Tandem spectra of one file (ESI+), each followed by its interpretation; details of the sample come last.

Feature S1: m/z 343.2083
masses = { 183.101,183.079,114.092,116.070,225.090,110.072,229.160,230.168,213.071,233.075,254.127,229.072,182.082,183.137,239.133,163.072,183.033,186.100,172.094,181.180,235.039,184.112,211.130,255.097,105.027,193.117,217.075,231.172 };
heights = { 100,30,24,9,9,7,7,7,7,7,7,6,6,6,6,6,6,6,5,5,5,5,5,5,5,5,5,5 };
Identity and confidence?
The ion is C16H32NaO6+. A better scan would help confirm this. Confidence 0.94. RT 88 s.
Peaks:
  211.130: C10H20NaO3+

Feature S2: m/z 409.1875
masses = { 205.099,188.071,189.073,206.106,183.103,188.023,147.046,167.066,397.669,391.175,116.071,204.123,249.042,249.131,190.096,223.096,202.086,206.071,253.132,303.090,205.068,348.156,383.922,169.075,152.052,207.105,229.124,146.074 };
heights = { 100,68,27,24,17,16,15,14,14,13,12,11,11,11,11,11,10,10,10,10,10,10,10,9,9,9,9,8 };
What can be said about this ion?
Tentative composition C22H25N4O4+. Confidence 0.58. RT 81 s.
Peaks:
  116.071: C5H10NO2+
  147.046: C9H7O2+
  169.075: C11H9N2+
  183.103: C10H15O3+
  188.071: C11H10NO2+
  202.086: C12H12NO2+
  204.123: C9H18NO4+
  206.071: C13H8N3+
  229.124: C15H17O2+
  391.175: C22H23N4O3+ (loss of H2O)

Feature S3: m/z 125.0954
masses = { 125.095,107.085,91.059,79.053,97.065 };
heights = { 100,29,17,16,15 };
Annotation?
C8H13O+; most likely C8H12O as [M+H]+. No structure assigned. Confidence 0.85. RT 88 s.
Peaks:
  79.053: C6H7+ (loss of C2H6O)
  97.065: C6H9O+ (loss of C2H4)
  107.085: C8H11+ (loss of H2O)
  125.095: C8H13O+ precursor

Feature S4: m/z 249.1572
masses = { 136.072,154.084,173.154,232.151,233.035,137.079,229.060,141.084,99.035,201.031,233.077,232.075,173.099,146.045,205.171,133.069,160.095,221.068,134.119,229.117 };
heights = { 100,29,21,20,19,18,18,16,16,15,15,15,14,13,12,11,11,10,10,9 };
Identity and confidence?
The ion is C12H22N2NaO2+. A better scan would help confirm this. Much of the strong signal is not assigned to this ion. RT 83 s.

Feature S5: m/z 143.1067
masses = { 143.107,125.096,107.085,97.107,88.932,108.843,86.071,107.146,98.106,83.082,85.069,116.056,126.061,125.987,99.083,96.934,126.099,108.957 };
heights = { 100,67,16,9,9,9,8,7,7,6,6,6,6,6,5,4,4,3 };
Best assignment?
C8H15O2+; most likely C8H14O2 as [M+H]+. No structure assigned. Confidence 0.70. RT 83 s.
Peaks:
  107.085: C8H11+ (loss of 2 H2O)
  125.096: C8H13O+ (loss of H2O)
  143.107: C8H15O2+ precursor

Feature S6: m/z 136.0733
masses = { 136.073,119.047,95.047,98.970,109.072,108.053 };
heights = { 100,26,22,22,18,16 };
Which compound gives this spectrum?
[M+Na]+ of C6H11NO; best candidate, uncertain: N-isopropylacrylamide, C=CC(=O)NC(C)C. Confidence 0.53. RT 83 s.
Peaks:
  95.047: C4H8NaO+ (loss of C2H3N)
  119.047: C6H8NaO+ (loss of NH3)
  136.073: C6H11NNaO+ precursor
Possible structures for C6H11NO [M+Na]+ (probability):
  53% N-isopropylacrylamide, C=CC(=O)NC(C)C
  47% not listed

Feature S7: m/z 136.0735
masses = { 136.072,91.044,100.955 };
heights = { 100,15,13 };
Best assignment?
Tentative composition C6H11NNaO+. A better scan would help confirm this. RT 86 s.

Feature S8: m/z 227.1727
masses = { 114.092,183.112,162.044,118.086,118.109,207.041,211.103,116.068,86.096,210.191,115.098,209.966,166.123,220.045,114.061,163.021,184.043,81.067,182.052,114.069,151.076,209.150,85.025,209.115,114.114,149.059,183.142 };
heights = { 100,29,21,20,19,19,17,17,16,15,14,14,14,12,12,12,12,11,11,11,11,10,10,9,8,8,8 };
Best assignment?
The ion is C12H23N2O2+. A better scan would help confirm this. Confidence 0.93. RT 84 s.
Peaks:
  86.096: C5H12N+
  114.092: C6H12NO+
  118.086: C5H12NO2+
  166.123: C10H16NO+ (loss of C2H7NO)
  183.112: C9H15N2O2+ (loss of C3H8)

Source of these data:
Organism: Homo sapiens
MS platform: maXis
Study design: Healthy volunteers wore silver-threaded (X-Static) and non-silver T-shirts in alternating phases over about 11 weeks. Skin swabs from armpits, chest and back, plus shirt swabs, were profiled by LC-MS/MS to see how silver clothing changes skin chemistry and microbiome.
Run details: time: Week 9; material: skin swab, armpit; method: reverse phase C18, positive ESI, Maxis Impact II; clinical group: healthy
Dataset: Lululemon clothes study
